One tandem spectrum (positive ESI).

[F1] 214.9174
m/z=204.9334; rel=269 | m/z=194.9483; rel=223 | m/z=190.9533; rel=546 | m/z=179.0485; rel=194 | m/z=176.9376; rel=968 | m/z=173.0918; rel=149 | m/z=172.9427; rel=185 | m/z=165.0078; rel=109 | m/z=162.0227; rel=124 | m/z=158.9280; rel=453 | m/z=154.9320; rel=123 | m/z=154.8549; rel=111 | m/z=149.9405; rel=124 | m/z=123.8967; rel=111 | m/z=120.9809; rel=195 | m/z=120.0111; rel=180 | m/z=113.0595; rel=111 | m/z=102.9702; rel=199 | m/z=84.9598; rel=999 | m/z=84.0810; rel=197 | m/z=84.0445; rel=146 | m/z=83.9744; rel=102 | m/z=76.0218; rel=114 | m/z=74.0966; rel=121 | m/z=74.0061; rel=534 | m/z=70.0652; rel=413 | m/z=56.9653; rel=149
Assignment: Reads as inorganic or metal-containing ion. (p = 0.80). Retention time: 49 s.
